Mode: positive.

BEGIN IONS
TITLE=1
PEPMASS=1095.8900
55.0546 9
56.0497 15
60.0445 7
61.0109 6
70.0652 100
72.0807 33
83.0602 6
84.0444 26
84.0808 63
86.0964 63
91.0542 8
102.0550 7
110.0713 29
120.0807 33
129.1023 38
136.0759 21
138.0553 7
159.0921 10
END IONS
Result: Low-mass fragments fit 159.0921 C10H11N2+, 138.0553 C7H8NO2+, 110.0713 C5H8N3+, 102.0550 C4H8NO2+, 91.0542 C7H7+, 86.0964 C5H12N+, 84.0808 C5H10N+, 84.0444 C4H6NO+, 83.0602 C4H7N2+, 72.0807 C4H10N+, 70.0652 C4H8N+, 60.0445 C2H6NO+, 56.0497 C3H6N+, 55.0546 C4H7+. Commonly read as 110.0713 (histidine immonium), 86.0964 (leucine or isoleucine immonium), 84.0808 (lysine or pipecolate immonium), though other structures fit. No formula scored well. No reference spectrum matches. Elutes at 5.4 min.

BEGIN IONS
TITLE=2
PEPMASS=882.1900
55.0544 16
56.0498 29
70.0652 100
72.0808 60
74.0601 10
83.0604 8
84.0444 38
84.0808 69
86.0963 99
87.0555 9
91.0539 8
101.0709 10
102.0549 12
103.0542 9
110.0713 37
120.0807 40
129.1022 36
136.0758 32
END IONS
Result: Low-mass fragments fit 110.0713 C5H8N3+, 103.0542 C8H7+, 102.0549 C4H8NO2+, 101.0709 C4H9N2O+, 91.0539 C7H7+, 87.0555 C3H7N2O+, 86.0963 C5H12N+, 84.0808 C5H10N+, 84.0444 C4H6NO+, 83.0604 C4H7N2+, 74.0601 C3H8NO+, 72.0808 C4H10N+, 70.0652 C4H8N+, 56.0498 C3H6N+, 55.0544 C4H7+. Commonly read as 110.0713 (histidine immonium), 86.0963 (leucine or isoleucine immonium), 84.0808 (lysine or pipecolate immonium), though other structures fit. No formula scored well. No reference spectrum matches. Elutes at 5.4 min.

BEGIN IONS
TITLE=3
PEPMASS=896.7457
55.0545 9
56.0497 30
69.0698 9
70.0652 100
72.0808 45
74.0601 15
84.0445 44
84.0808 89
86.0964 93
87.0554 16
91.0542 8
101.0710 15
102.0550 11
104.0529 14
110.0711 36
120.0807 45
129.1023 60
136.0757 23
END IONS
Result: Low-mass fragments fit 110.0711 C5H8N3+, 102.0550 C4H8NO2+, 101.0710 C4H9N2O+, 91.0542 C7H7+, 87.0554 C3H7N2O+, 86.0964 C5H12N+, 84.0808 C5H10N+, 84.0445 C4H6NO+, 74.0601 C3H8NO+, 72.0808 C4H10N+, 70.0652 C4H8N+, 69.0698 C5H9+, 56.0497 C3H6N+, 55.0545 C4H7+. Commonly read as 110.0711 (histidine immonium), 86.0964 (leucine or isoleucine immonium), 84.0808 (lysine or pipecolate immonium), though other structures fit. No formula scored well. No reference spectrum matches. Elutes at 5.4 min.

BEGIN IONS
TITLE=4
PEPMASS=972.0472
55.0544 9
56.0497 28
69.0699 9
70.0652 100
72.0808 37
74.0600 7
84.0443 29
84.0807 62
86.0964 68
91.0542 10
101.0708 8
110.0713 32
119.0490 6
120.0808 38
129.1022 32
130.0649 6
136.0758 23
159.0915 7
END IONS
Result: Low-mass fragments fit 159.0915 C10H11N2+, 130.0649 C9H8N+, 110.0713 C5H8N3+, 101.0708 C4H9N2O+, 91.0542 C7H7+, 86.0964 C5H12N+, 84.0807 C5H10N+, 84.0443 C4H6NO+, 74.0600 C3H8NO+, 72.0808 C4H10N+, 70.0652 C4H8N+, 69.0699 C5H9+, 56.0497 C3H6N+, 55.0544 C4H7+. Commonly read as 110.0713 (histidine immonium), 86.0964 (leucine or isoleucine immonium), 84.0807 (lysine or pipecolate immonium), though other structures fit. No formula scored well. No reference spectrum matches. Elutes at 5.4 min.

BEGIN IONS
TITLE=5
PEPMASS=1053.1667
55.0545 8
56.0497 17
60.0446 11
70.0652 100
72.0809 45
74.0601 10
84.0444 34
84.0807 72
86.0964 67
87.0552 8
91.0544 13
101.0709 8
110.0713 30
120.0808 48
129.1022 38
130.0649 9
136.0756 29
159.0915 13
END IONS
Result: Low-mass fragments fit 159.0915 C10H11N2+, 130.0649 C9H8N+, 110.0713 C5H8N3+, 101.0709 C4H9N2O+, 91.0544 C7H7+, 87.0552 C3H7N2O+, 86.0964 C5H12N+, 84.0807 C5H10N+, 84.0444 C4H6NO+, 74.0601 C3H8NO+, 72.0809 C4H10N+, 70.0652 C4H8N+, 60.0446 C2H6NO+, 56.0497 C3H6N+, 55.0545 C4H7+. Commonly read as 110.0713 (histidine immonium), 86.0964 (leucine or isoleucine immonium), 84.0807 (lysine or pipecolate immonium), though other structures fit. No formula scored well. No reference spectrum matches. Elutes at 5.4 min.

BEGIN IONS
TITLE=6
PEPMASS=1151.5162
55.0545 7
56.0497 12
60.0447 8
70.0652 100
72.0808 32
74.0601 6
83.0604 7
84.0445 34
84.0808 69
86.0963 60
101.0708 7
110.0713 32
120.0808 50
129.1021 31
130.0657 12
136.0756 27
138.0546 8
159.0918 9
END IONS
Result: Ion formula probably C52H75N14O12S2+. Confidence 0.58. Elutes at 5.4 min.
Structure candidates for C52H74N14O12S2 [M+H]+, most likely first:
  0.10 COc1ccc(CC2NC(=O)CC3(CCCCC3)SSCC(C(=O)N3CCCC3C(=O)NC(CCCN=C(N)N)C(=O)NCC(N)=O)NC(=O)C(CC(N)=O)NC(=O)C(CCC(N)=O)NC(=O)C(Cc3ccccc3)NC2=O)cc1
  0.08 CC1CCC2(CC1)CC(=O)NC(Cc1ccc(O)cc1)C(=O)NC(Cc1ccccc1)C(=O)NC(CCC(N)=O)C(=O)NC(CC(N)=O)C(=O)NC(C(=O)N1CCCC1C(=O)NC(CCCN=C(N)N)C(=O)NCC(N)=O)CSS2
  0.82 not listed
Fragment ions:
  159.0918: C10H11N2+
  138.0546: C7H8NO2+
  130.0657: C9H8N+
  110.0713: C5H8N3+
  101.0708: C4H9N2O+
  86.0963: C5H12N+
  84.0808: C5H10N+
  84.0445: C4H6NO+
  83.0604: C4H7N2+
  74.0601: C3H8NO+
  72.0808: C4H10N+
  70.0652: C4H8N+
  60.0447: C2H6NO+
  56.0497: C3H6N+
  55.0545: C4H7+

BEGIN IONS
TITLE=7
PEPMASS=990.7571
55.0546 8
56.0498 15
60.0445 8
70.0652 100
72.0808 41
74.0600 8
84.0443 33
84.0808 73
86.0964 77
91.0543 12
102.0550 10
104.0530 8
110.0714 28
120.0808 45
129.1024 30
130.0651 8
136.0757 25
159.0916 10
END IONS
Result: Low-mass fragments fit 159.0916 C10H11N2+, 130.0651 C9H8N+, 110.0714 C5H8N3+, 102.0550 C4H8NO2+, 91.0543 C7H7+, 86.0964 C5H12N+, 84.0808 C5H10N+, 84.0443 C4H6NO+, 74.0600 C3H8NO+, 72.0808 C4H10N+, 70.0652 C4H8N+, 60.0445 C2H6NO+, 56.0498 C3H6N+, 55.0546 C4H7+. Commonly read as 110.0714 (histidine immonium), 86.0964 (leucine or isoleucine immonium), 84.0808 (lysine or pipecolate immonium), though other structures fit. No formula scored well. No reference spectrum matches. Elutes at 5.3 min.

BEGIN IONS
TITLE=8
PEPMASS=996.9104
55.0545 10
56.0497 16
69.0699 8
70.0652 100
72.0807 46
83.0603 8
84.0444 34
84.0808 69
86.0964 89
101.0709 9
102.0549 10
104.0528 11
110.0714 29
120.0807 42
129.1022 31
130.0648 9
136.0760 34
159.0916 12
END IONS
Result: Low-mass fragments fit 159.0916 C10H11N2+, 130.0648 C9H8N+, 110.0714 C5H8N3+, 102.0549 C4H8NO2+, 101.0709 C4H9N2O+, 86.0964 C5H12N+, 84.0808 C5H10N+, 84.0444 C4H6NO+, 83.0603 C4H7N2+, 72.0807 C4H10N+, 70.0652 C4H8N+, 69.0699 C5H9+, 56.0497 C3H6N+, 55.0545 C4H7+. Commonly read as 110.0714 (histidine immonium), 86.0964 (leucine or isoleucine immonium), 84.0808 (lysine or pipecolate immonium), though other structures fit. No formula scored well. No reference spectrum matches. Elutes at 5.4 min.

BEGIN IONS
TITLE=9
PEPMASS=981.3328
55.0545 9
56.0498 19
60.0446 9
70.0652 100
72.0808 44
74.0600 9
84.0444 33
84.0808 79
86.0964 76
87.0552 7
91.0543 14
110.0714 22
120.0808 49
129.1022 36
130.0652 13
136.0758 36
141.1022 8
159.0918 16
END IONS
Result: Low-mass fragments fit 159.0918 C10H11N2+, 141.1022 C7H13N2O+, 130.0652 C9H8N+, 110.0714 C5H8N3+, 91.0543 C7H7+, 87.0552 C3H7N2O+, 86.0964 C5H12N+, 84.0808 C5H10N+, 84.0444 C4H6NO+, 74.0600 C3H8NO+, 72.0808 C4H10N+, 70.0652 C4H8N+, 60.0446 C2H6NO+, 56.0498 C3H6N+, 55.0545 C4H7+. Commonly read as 159.0918 (tryptophan immonium), 110.0714 (histidine immonium), 86.0964 (leucine or isoleucine immonium), though other structures fit. No formula scored well. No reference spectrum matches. Elutes at 5.4 min.

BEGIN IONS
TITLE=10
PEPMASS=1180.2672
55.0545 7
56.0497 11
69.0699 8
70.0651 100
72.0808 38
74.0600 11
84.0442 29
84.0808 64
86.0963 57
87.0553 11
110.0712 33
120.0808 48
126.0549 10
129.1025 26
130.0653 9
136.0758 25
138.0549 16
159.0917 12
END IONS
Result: Low-mass fragments fit 159.0917 C10H11N2+, 138.0549 C7H8NO2+, 130.0653 C9H8N+, 126.0549 C6H8NO2+, 110.0712 C5H8N3+, 87.0553 C3H7N2O+, 86.0963 C5H12N+, 84.0808 C5H10N+, 84.0442 C4H6NO+, 74.0600 C3H8NO+, 72.0808 C4H10N+, 70.0651 C4H8N+, 69.0699 C5H9+, 56.0497 C3H6N+, 55.0545 C4H7+. Commonly read as 110.0712 (histidine immonium), 86.0963 (leucine or isoleucine immonium), 84.0808 (lysine or pipecolate immonium), though other structures fit. No formula scored well. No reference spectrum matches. Elutes at 5.4 min.

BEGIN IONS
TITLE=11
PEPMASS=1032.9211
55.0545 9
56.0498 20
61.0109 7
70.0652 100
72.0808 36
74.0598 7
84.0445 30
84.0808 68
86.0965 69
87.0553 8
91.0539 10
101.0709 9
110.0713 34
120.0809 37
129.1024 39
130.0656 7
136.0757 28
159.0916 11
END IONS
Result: Low-mass fragments fit 159.0916 C10H11N2+, 130.0656 C9H8N+, 110.0713 C5H8N3+, 101.0709 C4H9N2O+, 91.0539 C7H7+, 87.0553 C3H7N2O+, 86.0965 C5H12N+, 84.0808 C5H10N+, 84.0445 C4H6NO+, 74.0598 C3H8NO+, 72.0808 C4H10N+, 70.0652 C4H8N+, 56.0498 C3H6N+, 55.0545 C4H7+. Commonly read as 110.0713 (histidine immonium), 86.0965 (leucine or isoleucine immonium), 84.0808 (lysine or pipecolate immonium), though other structures fit. No formula scored well. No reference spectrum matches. Elutes at 5.4 min.

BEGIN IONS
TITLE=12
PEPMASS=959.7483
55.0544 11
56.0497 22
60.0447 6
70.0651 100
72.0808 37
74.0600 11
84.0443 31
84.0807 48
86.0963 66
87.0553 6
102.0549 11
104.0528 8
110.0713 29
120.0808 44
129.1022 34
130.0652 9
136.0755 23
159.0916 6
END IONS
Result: Low-mass fragments fit 159.0916 C10H11N2+, 130.0652 C9H8N+, 110.0713 C5H8N3+, 102.0549 C4H8NO2+, 87.0553 C3H7N2O+, 86.0963 C5H12N+, 84.0807 C5H10N+, 84.0443 C4H6NO+, 74.0600 C3H8NO+, 72.0808 C4H10N+, 70.0651 C4H8N+, 60.0447 C2H6NO+, 56.0497 C3H6N+, 55.0544 C4H7+. Commonly read as 110.0713 (histidine immonium), 86.0963 (leucine or isoleucine immonium), 84.0807 (lysine or pipecolate immonium), though other structures fit. No formula scored well. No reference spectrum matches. Elutes at 5.4 min.

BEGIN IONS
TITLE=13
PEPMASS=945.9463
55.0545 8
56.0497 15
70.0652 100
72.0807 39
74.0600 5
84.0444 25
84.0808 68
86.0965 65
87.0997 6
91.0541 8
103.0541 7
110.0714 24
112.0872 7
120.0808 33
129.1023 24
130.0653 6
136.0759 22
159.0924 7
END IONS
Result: Low-mass fragments fit 130.0653 C9H8N+, 112.0872 C5H10N3+, 110.0714 C5H8N3+, 103.0541 C8H7+, 91.0541 C7H7+, 86.0965 C5H12N+, 84.0808 C5H10N+, 84.0444 C4H6NO+, 74.0600 C3H8NO+, 72.0807 C4H10N+, 70.0652 C4H8N+, 56.0497 C3H6N+, 55.0545 C4H7+. Commonly read as 110.0714 (histidine immonium), 86.0965 (leucine or isoleucine immonium), 84.0808 (lysine or pipecolate immonium), though other structures fit. No formula scored well. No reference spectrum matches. Elutes at 5.4 min.

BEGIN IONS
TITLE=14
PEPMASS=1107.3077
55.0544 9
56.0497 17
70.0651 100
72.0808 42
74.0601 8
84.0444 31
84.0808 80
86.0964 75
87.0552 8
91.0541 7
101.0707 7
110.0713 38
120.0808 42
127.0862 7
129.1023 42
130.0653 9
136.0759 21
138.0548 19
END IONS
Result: Low-mass fragments fit 138.0548 C7H8NO2+, 130.0653 C9H8N+, 110.0713 C5H8N3+, 101.0707 C4H9N2O+, 91.0541 C7H7+, 87.0552 C3H7N2O+, 86.0964 C5H12N+, 84.0808 C5H10N+, 84.0444 C4H6NO+, 74.0601 C3H8NO+, 72.0808 C4H10N+, 70.0651 C4H8N+, 56.0497 C3H6N+, 55.0544 C4H7+. Commonly read as 110.0713 (histidine immonium), 86.0964 (leucine or isoleucine immonium), 84.0808 (lysine or pipecolate immonium), though other structures fit. No formula scored well. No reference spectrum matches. Elutes at 5.4 min.

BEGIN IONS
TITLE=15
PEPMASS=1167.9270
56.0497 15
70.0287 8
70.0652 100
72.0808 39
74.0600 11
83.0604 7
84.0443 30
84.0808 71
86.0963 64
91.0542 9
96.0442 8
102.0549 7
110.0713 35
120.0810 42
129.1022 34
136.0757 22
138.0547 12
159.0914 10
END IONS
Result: Low-mass fragments fit 159.0914 C10H11N2+, 138.0547 C7H8NO2+, 110.0713 C5H8N3+, 102.0549 C4H8NO2+, 96.0442 C5H6NO+, 91.0542 C7H7+, 86.0963 C5H12N+, 84.0808 C5H10N+, 84.0443 C4H6NO+, 83.0604 C4H7N2+, 74.0600 C3H8NO+, 72.0808 C4H10N+, 70.0652 C4H8N+, 70.0287 C3H4NO+, 56.0497 C3H6N+. Commonly read as 110.0713 (histidine immonium), 86.0963 (leucine or isoleucine immonium), 84.0808 (lysine or pipecolate immonium), though other structures fit. No formula scored well. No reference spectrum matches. Elutes at 5.3 min.

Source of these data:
Species: Mus musculus
MS platform: Q Exactive
Material: feces
Method: Q Exactive
Strain: C57BL/6J
Title: Hyperglycemic Gut Antibiotic Resilience
MassIVE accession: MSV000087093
